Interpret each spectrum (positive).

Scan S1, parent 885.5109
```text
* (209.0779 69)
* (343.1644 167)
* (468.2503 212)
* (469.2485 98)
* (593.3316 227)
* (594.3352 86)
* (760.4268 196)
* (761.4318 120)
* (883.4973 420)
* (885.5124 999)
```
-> No formula scored well. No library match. Elutes at 317 s.

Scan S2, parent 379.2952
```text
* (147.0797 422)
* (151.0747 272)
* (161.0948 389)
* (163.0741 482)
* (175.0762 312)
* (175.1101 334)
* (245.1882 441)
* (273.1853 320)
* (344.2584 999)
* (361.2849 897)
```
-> Tentative composition C22H39N2O3+. Elutes at 324 s.

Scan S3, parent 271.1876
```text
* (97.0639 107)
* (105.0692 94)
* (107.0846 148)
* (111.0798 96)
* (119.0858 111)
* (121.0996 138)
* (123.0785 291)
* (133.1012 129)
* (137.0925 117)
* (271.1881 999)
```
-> Fragments with one fitting formula: 107.0846 C8H11+, 97.0639 C6H9O+. No formula scored well. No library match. Elutes at 325 s.

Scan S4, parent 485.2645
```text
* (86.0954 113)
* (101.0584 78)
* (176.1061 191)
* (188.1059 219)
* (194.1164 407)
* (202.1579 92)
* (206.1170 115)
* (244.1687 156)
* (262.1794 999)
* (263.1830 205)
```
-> Ion formula C27H37N2O6+; adduct and structure open. Elutes at 342 s.

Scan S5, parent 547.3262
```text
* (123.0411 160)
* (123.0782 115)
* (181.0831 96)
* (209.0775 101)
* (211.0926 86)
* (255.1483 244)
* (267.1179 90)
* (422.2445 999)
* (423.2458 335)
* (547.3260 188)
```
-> C32H43N4O4+; most likely C32H42N4O4 as [M+H]+. No structure assigned. Class: Tetrapyrroles and derivatives. This scan alone may not settle the call. Confidence 0.75. Elutes at 344 s.
Peaks: 255.1483 = C16H19N2O+; 422.2445 = C30H32NO+; 547.3260 = precursor

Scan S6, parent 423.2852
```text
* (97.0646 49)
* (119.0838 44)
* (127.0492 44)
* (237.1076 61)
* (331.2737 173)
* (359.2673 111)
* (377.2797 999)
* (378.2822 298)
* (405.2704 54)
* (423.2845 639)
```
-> Losses from the precursor: CH2O2 + H2O to 359.2673. Candidate ion formulas, none certain: C21H44O6P+, score 0.09. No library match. Elutes at 351 s.

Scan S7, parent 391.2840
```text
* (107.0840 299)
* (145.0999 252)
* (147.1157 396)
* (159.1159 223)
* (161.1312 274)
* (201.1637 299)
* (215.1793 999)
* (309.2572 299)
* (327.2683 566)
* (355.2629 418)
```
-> Ion formula C24H39O4+; adduct and structure open. This scan alone may not settle the call. Elutes at 353 s.

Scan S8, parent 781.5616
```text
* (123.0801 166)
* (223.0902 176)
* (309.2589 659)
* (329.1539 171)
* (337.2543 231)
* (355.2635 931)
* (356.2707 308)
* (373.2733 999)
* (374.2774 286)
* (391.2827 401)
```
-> Tentative composition C48H77O8+. Elutes at 370 s.

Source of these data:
Species named by the depositors: Homo sapiens
MS platform: maXis
Sample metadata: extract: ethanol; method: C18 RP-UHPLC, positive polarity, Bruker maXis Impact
Project: CIAO C18-LC-MS/MS Positive Polarity
Repository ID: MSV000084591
